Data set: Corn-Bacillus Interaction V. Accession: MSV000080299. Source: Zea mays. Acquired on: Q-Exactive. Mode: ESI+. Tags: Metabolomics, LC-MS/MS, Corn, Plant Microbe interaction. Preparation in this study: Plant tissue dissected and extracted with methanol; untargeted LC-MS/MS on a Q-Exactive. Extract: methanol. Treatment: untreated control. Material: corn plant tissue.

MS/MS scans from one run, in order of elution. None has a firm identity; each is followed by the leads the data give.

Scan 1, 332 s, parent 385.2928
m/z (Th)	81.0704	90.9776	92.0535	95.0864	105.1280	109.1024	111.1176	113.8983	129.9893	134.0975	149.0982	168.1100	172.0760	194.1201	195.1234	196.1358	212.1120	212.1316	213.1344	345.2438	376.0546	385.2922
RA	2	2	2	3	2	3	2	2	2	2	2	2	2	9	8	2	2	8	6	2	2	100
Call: The ion is C20H42NaO5+. This ion alone may not settle the call.

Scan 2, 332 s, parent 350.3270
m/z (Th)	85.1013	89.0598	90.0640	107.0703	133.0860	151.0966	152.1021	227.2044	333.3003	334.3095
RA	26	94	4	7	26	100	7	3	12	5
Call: Mass differences fit NH3 to 333.3003. Fragment formulas: 333.3003 C19H41O4+, 151.0966 C6H15O4+, 107.0703 C4H11O3+, 85.1013 C6H13+. [M+NH4]+ of C19H40O4; a weak lead is 2-[2-(2-tridecoxyethoxy)ethoxy]ethanol, CCCCCCCCCCCCCOCCOCCOCCO or something close to it. Likely class: Organooxygen compounds.
Candidates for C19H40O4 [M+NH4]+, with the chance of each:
  2-[2-(2-tridecoxyethoxy)ethoxy]ethanol, CCCCCCCCCCCCCOCCOCCOCCO: 56%
  2-[2-[2-(11-methyldodecoxy)ethoxy]ethoxy]ethanol, CC(C)CCCCCCCCCCOCCOCCOCCO: 7%
  not listed: 37%

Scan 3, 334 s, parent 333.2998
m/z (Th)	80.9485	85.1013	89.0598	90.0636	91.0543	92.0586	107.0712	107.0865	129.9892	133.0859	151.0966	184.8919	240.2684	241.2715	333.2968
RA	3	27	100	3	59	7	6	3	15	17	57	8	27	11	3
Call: Fragments: 151.0966 C6H15O4+, 107.0712 C4H11O3+, 91.0543 C7H7+, 85.1013 C6H13+. [M+H]+ of C19H40O4; a weak lead is 2-[2-(2-tridecoxyethoxy)ethoxy]ethanol, CCCCCCCCCCCCCOCCOCCOCCO or something close to it. Likely class: Organooxygen compounds.
Candidates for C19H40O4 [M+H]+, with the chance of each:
  2-[2-(2-tridecoxyethoxy)ethoxy]ethanol, CCCCCCCCCCCCCOCCOCCOCCO: 61%
  2-[2-[2-(11-methyldodecoxy)ethoxy]ethoxy]ethanol, CC(C)CCCCCCCCCCOCCOCCOCCO: 4%
  not listed: 35%

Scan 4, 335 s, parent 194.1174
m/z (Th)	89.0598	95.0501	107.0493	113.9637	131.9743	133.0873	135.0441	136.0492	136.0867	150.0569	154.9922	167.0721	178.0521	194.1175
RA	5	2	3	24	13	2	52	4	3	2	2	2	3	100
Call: Mass differences fit C3H9N to 135.0441. Ion formula probably C11H16NO2+.

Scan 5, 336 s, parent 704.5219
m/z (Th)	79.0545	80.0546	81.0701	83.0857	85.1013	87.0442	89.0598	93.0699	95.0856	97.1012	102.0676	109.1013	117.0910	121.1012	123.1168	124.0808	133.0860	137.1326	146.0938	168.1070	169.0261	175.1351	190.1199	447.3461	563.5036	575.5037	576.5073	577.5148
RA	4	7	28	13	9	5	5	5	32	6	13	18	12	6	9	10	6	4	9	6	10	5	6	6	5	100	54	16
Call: C38H75NO8P+; most likely C38H71O8P as [M+NH4]+. No structure assigned.
Candidates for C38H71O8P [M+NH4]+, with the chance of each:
  CCCCCC=CCC=CCCCCCCCC(=O)OC(COC(=O)CCCCCCCCCCCCCCC)COP(=O)(O)OC: 30%
  CCCCCC=CCC=CCCCCCCCC(=O)OCC(COP(=O)(O)OC)OC(=O)CCCCCCCCCCCCCCC (in silico): 4%
  not listed: 66%

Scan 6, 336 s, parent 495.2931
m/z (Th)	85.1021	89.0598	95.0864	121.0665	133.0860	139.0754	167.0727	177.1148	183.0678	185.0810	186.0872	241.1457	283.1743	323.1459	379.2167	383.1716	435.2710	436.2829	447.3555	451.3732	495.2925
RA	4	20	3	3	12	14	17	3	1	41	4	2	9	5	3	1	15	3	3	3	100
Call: Mass differences fit C2H4O2 to 435.2710. Ion formula probably C25H44NaO8+. This scan alone may not settle the call.

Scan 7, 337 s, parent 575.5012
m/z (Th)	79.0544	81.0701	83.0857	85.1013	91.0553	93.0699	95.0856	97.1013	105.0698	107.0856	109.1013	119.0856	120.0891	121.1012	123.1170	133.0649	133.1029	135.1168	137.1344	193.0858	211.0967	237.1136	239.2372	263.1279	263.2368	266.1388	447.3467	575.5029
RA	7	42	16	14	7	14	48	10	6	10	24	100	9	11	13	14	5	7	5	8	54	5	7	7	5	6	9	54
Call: Fragments: 211.0967 C11H15O4+, 119.0856 C9H11+, 95.0856 C7H11+. Ion formula probably C37H67O4+.

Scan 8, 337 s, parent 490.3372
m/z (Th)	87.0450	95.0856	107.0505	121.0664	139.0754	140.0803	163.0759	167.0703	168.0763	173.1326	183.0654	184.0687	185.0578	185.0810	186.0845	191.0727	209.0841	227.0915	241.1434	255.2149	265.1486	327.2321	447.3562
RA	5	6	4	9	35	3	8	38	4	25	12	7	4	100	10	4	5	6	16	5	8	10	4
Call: Main product ions: 185.0810 C9H13O4+, 167.0703 C9H11O3+. C25H48NO8+; most likely C25H44O8 as [M+NH4]+. No structure assigned. Likely class: Carboxylic acids and derivatives.

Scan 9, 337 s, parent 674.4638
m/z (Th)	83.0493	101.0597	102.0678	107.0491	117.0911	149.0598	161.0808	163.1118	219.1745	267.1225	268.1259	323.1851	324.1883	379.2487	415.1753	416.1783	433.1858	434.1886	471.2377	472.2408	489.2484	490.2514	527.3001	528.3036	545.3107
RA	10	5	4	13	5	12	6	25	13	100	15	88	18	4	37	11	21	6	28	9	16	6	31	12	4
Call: Peaks explained: 323.1851 C18H27O5+, 267.1225 C14H19O5+. Likely CC(C)(C)c1cc(CCC(=O)OCC(CO)(CO)COC(=O)CCc2cc(C(C)(C)C)c(O)c(C(C)(C)C)c2)cc(C(C)(C)C)c1O (C39H60O8, [M+NH4]+).
Candidates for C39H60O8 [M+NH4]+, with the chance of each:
  CC(C)(C)c1cc(CCC(=O)OCC(CO)(CO)COC(=O)CCc2cc(C(C)(C)C)c(O)c(C(C)(C)C)c2)cc(C(C)(C)C)c1O: 75%
  not listed: 25%

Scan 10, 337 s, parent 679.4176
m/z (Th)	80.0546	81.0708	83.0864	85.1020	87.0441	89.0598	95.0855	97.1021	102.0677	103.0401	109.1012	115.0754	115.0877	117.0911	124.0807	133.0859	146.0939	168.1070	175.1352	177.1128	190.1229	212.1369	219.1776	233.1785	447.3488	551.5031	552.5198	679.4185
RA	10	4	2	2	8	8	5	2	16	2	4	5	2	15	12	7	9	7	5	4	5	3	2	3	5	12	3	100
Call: C39H60NaO8+; most likely C39H60O8 as [M+Na]+. No structure assigned. This ion alone may not settle the call.

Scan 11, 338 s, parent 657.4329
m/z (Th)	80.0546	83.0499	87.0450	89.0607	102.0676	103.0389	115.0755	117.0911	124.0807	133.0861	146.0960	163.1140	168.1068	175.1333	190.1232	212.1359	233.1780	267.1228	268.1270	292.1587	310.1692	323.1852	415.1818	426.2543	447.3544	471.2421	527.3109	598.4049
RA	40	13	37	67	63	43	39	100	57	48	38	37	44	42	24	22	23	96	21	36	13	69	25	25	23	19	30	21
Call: C39H61O8+; most likely C39H60O8 as [M+H]+. No structure assigned. This scan alone may not settle the call.
Candidates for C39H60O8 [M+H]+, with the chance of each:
  CC(C)(C)c1cc(CCC(=O)OCC(CO)(CO)COC(=O)CCc2cc(C(C)(C)C)c(O)c(C(C)(C)C)c2)cc(C(C)(C)C)c1O: 23%
  not listed: 77%

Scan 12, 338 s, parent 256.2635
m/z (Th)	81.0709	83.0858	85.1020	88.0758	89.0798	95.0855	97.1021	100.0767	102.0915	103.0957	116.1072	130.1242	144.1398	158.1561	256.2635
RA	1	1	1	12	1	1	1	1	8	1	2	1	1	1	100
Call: Fragments: 116.1072 C6H14NO+, 102.0915 C5H12NO+, 95.0855 C7H11+, 88.0758 C4H10NO+, 85.1020 C6H13+, 83.0858 C6H11+. Likely Palmitamide, CCCCCCCCCCCCCCCC(N)=O or a close isomer (C16H33NO, [M+H]+). Likely class: Fatty Acyls.
Candidates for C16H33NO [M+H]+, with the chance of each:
  Palmitamide, CCCCCCCCCCCCCCCC(N)=O: 78%
  not listed: 22%

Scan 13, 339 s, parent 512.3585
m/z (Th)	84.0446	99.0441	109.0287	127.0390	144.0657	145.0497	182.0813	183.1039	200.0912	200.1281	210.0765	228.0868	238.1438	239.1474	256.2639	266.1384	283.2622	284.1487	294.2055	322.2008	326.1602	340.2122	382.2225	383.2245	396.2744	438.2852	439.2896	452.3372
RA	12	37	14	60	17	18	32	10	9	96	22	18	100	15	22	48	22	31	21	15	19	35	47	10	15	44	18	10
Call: Main product ions: 238.1438 C13H20NO3+, 200.1281 C10H18NO3+, 127.0390 C6H7O3+. Ion formula probably C28H50NO7+.

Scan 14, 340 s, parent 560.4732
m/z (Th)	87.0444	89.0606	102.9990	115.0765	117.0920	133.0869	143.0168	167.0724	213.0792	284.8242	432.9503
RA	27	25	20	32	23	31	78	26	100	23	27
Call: Ion formula probably C32H66NO4S+. This scan alone may not settle the call.

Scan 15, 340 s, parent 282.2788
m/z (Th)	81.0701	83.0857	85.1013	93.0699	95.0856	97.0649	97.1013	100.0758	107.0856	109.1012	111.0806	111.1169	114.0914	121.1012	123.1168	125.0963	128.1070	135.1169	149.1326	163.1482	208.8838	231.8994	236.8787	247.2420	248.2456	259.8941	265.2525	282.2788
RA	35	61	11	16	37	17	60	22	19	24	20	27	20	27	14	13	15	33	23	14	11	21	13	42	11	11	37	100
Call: Mass differences fit NH3 to 265.2525, H2O + NH3 to 247.2420. Fragment formulas: 265.2525 C18H33O+, 247.2420 C18H31+, 97.1013 C7H13+, 95.0856 C7H11+, 83.0857 C6H11+, 81.0701 C6H9+. A weak lead: FA 18:1 amide, C18H35NO, [M+H]+.

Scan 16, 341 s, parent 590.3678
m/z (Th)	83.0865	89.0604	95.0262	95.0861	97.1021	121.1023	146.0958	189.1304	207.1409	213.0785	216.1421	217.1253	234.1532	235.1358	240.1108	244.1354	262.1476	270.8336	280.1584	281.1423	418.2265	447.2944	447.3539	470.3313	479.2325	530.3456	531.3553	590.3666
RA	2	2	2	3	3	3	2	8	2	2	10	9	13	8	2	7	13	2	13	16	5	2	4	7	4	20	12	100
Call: Mass differences fit C2H4O2 to 530.3456. No formula scored well. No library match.

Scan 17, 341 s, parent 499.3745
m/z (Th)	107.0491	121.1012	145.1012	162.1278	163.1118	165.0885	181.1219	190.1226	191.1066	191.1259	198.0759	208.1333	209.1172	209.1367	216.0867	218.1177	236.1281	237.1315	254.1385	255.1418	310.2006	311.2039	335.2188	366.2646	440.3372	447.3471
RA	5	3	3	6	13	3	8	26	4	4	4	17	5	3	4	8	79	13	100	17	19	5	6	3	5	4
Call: Fragment formulas: 310.2006 C17H28NO4+, 254.1385 C13H20NO4+, 236.1281 C13H18NO3+, 190.1226 C12H16NO+. Ion formula probably C27H51N2O6+.

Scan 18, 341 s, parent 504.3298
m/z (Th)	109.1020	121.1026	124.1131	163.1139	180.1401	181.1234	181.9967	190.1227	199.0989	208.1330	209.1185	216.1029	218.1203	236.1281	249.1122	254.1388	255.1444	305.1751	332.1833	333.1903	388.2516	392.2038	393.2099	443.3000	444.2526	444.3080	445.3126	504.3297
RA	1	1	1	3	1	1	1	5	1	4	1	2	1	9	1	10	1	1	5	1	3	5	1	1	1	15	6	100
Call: Mass differences fit C2H4O2 to 444.3080. Ion formula probably C24H51KNO7+. This ion alone may not settle the call.

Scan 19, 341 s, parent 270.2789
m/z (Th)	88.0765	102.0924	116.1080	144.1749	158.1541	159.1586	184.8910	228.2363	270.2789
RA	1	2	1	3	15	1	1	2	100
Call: Peaks explained: 158.1541 C9H20NO+, 144.1749 C9H22N+, 102.0924 C5H12NO+, 88.0765 C4H10NO+. C17H36NO+; most likely C17H35NO as [M+H]+. No structure assigned. Likely class: Fatty Acyls.
Candidates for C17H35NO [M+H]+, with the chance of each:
  N-octylnonanamide, CCCCCCCCNC(=O)CCCCCCCC: 14%
  N-nonyloctanamide, CCCCCCCCCNC(=O)CCCCCCC: 3%
  not listed: 83%
